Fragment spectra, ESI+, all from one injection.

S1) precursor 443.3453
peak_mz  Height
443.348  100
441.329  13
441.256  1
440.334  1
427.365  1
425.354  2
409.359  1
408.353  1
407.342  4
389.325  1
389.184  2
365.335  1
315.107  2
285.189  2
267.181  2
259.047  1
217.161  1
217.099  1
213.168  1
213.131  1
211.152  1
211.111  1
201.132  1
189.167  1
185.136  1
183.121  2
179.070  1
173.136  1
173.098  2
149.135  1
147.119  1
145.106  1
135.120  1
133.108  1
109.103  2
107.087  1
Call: Small ions: 109.103 C8H13+, 107.087 C8H11+. Retention time: 470 s.

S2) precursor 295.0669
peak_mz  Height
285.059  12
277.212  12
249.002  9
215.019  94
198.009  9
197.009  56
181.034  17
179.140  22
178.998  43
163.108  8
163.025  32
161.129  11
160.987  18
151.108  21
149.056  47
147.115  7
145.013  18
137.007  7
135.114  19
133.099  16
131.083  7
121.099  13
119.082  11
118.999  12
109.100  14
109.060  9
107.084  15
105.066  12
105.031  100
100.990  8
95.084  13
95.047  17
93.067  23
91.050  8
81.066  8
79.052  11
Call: Losses from the precursor: C5H8O4 to 163.025. Retention time: 399 s.

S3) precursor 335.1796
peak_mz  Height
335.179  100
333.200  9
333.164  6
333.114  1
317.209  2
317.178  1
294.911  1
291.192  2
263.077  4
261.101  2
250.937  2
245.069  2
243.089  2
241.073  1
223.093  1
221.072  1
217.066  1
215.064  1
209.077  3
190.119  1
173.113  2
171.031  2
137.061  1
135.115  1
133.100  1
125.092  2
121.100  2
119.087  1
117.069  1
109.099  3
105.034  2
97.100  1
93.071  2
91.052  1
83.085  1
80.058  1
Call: Tentative composition C17H28NaO5+. This ion alone may not settle the call. Retention time: 316 s.

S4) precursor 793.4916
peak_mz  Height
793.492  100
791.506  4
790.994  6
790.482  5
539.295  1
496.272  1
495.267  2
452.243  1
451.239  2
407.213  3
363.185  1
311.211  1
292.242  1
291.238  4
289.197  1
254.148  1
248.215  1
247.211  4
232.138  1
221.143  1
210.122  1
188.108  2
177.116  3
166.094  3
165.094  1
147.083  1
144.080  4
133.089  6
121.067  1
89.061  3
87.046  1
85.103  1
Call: Small ions: 89.061 C4H9O2+, 87.046 C4H7O2+, 85.103 C6H13+. Retention time: 414 s.

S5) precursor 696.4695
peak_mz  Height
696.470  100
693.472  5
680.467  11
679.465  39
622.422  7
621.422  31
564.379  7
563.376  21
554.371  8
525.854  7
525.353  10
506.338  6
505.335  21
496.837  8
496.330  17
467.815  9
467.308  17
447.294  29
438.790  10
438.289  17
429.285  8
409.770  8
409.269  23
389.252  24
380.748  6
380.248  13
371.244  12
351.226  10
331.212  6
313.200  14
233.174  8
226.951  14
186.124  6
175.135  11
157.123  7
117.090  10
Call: Formula candidates: C38H66NO10+, score 0.15. Retention time: 703 s.

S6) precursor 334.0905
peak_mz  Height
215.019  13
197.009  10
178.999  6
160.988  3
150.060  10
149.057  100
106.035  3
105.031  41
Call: No annotation. Retention time: 359 s.

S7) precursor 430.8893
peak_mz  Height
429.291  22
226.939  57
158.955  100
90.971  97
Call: Likely inorganic or metal-containing ion. Retention time: 646 s.

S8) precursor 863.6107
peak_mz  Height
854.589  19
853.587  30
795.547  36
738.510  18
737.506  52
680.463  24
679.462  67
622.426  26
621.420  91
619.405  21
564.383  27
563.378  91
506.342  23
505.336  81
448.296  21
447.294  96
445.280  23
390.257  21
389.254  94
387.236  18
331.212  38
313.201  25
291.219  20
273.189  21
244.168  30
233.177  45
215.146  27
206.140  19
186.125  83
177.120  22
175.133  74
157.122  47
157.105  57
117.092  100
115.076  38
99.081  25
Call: Losses from the precursor: C5H8 to 795.547. Retention time: 603 s.

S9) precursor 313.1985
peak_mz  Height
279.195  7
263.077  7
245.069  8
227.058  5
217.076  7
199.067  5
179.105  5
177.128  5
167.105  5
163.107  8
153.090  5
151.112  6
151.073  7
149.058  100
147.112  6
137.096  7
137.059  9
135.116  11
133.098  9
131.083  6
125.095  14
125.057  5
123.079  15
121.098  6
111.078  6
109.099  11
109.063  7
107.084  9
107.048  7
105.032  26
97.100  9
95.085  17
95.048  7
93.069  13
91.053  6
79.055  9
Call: Tentative composition C17H29O5+. This scan alone may not settle the call. Some main peaks are unassigned, so the spectrum may be mixed. Retention time: 315 s.

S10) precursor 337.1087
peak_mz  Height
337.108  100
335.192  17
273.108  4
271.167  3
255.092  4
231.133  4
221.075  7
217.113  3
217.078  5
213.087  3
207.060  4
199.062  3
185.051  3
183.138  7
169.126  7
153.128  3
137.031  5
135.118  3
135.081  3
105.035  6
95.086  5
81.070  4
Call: Tentative composition C18H18NaO5+. This ion alone may not settle the call. Retention time: 423 s.

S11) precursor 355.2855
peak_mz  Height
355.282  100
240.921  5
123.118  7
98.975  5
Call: Tentative composition C21H39O4+. Retention time: 519 s.

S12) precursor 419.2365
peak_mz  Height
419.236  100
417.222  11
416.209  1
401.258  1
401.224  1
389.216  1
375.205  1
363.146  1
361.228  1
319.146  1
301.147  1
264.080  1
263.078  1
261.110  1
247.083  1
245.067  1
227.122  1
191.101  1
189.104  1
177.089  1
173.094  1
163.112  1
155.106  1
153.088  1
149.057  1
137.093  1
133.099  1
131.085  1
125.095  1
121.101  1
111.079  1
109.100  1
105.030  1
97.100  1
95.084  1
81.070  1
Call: Small ions: 97.100 C7H13+. Formula candidates: C23H32FN2O4+, score 0.08. Retention time: 314 s.

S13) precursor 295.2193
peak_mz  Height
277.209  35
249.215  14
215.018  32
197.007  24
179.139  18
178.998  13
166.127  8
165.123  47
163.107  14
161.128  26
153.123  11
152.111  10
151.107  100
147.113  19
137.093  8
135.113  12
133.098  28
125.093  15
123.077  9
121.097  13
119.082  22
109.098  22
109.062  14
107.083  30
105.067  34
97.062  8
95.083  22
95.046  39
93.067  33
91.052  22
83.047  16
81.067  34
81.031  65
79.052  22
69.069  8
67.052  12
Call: Losses from the precursor: H2O to 277.209, CH2O2 to 249.215. Small ions: 69.069 C5H9+. Retention time: 405 s.

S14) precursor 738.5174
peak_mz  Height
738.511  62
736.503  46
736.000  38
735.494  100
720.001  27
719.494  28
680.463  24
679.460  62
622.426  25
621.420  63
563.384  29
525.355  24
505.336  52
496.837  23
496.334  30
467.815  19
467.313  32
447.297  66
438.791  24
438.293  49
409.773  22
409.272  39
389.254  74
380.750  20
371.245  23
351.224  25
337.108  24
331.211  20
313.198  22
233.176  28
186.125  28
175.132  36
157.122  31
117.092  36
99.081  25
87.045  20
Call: Small ions: 87.045 C4H7O2+. Formula candidates: C41H72NO10+, score 0.20. Retention time: 574 s.

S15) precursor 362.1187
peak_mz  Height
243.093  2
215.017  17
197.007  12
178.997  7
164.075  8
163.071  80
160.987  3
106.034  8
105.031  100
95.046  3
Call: Formula candidates: C17H20N3O4S+, score 0.34. Retention time: 404 s.

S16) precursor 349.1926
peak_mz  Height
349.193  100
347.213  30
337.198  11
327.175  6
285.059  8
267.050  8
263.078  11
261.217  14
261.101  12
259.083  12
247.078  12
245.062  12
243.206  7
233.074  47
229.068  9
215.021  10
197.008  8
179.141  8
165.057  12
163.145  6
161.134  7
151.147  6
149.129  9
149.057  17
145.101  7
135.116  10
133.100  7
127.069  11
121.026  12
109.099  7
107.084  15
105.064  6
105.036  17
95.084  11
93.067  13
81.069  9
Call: Small ions: 105.064 C3H9N2O2+. Retention time: 370 s.

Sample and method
Source: Homo sapiens
Mass spectrometer: impact
Study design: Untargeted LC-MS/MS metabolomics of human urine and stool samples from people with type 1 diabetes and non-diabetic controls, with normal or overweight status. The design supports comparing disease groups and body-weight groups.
Sample: method: C18 RP-UHPLC, positive mode, Bruker Maxis Impact
Data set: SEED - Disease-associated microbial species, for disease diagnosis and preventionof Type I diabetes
